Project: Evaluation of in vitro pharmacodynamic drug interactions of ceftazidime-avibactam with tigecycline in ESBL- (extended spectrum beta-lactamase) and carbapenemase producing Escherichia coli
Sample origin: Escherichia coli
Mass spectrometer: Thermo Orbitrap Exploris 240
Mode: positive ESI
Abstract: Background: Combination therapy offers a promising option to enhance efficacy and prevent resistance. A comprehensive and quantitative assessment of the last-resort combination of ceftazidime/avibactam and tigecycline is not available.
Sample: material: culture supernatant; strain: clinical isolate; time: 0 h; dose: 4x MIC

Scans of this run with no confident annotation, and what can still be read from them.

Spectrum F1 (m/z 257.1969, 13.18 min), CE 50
56.0494	6	C3H6N+
74.0599	18	C3H8NO+
83.0601	6	C4H7N2+
84.0806	25	C5H10N+
93.0445	3
95.0601	8	C5H7N2+
98.0964	5	C6H12N+
110.0711	100	C5H8N3+
112.0756	3
122.0711	7	C6H8N3+
129.1020	3
139.0865	13	C7H11N2O+
156.0766	57	C6H10N3O2+
166.0603	3
167.0937	6
195.0871	4
223.1438	16
239.1140	5
Assignment: Best ion formula, uncertain: C12H25N4O2+. Confidence 0.61. The spectrum may be mixed.

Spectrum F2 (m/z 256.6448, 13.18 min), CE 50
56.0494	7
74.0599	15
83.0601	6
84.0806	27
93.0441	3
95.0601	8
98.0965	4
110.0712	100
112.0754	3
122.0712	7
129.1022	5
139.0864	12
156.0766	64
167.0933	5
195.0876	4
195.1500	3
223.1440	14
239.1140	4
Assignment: Low-mass fragments fit 56.0494 C3H6N+. No confident formula. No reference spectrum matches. The spectrum may be mixed.

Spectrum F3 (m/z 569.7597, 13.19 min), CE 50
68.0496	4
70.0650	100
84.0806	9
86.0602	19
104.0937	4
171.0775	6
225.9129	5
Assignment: Low-mass fragments fit 86.0602 C4H8NO+, 84.0806 C5H10N+, 70.0650 C4H8N+. No confident formula. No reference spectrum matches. The spectrum may be mixed.

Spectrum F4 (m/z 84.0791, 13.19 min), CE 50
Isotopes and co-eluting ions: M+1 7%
42.0337	1	C2H4N+ (loss of C3H6)
55.0540	2	C4H7+ (loss of CH3N)
56.0494	19	C3H6N+ (loss of C2H4)
67.0538	2	C5H7+ (loss of NH3)
84.0806	100	C5H10N+ (precursor)
Assignment: Likely formula C5H9N ([M+H]+, ion C5H10N+). Confidence 0.87.
Structure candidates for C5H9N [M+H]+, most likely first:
- Pentanenitrile, CCCCC#N 11%
- 2-ethyl-3-methyl-2H-azirine, CCC1N=C1C 5%
- 2-Methylbutyronitrile, CCC(C)C#N 5%
- none of these 79%

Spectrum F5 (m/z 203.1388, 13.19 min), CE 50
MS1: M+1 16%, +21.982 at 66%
86.0963	100	C5H12N+
101.5081	45
125.0218	45
Assignment: Likely formula C9H18N2O3 ([M+H]+, ion C9H19N2O3+). Class: Carboxylic acids and derivatives. This scan alone may not settle the call. Confidence 0.93.
Structure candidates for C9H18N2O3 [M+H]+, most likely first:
- Ala-Ile, CCC(C)C(NC(=O)C(C)N)C(=O)O 22%
- Ala-Leu, CC(C)CC(NC(=O)C(C)N)C(=O)O 4%
- none of these 74%

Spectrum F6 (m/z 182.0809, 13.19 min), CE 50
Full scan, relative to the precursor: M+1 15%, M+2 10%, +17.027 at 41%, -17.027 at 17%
91.0543	75	C7H7+ (loss of C2H5NO3)
119.0494	100	C8H7O+ (loss of CH5NO2)
123.0443	84	C7H7O2+ (loss of C2H5NO)
136.0752	87	C8H10NO+ (loss of CH2O2)
Assignment: [M+H]+ of C9H11NO3; a weak lead is Tyrosine, NC(Cc1ccc(O)cc1)C(=O)O or something close to it. Class: Carboxylic acids and derivatives. Confidence 0.53.
Structure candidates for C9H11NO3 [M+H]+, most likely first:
- Tyrosine, NC(Cc1ccc(O)cc1)C(=O)O 43%
- 3-Hydroxyphenylalanine, NC(Cc1cccc(O)c1)C(=O)O 8%
- o-Tyrosine, NC(Cc1ccccc1O)C(=O)O 5%
- none of these 44%

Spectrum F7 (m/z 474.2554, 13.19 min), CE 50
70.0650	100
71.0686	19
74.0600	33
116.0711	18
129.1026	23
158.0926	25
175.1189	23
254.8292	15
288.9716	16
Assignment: Low-mass fragments fit 158.0926 C6H12N3O2+, 74.0600 C3H8NO+, 70.0650 C4H8N+. No confident formula. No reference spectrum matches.

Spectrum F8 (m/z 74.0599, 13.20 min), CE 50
42.7258	3
51.1377	4
56.0493	98	C3H6N+ (loss of H2O)
57.0334	43	C3H5O+ (loss of NH3)
64.4616	4
74.0599	100	C3H8NO+ (precursor)
Assignment: Likely formula C3H7NO ([M+H]+, ion C3H8NO+). Confidence 0.89.
Structure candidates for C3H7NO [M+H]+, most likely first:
- Aminoacetone, CC(=O)CN 39%
- Propanamide, CCC(N)=O 9%
- 2-aminoprop-2-en-1-ol, C=C(N)CO 3%
- none of these 49%
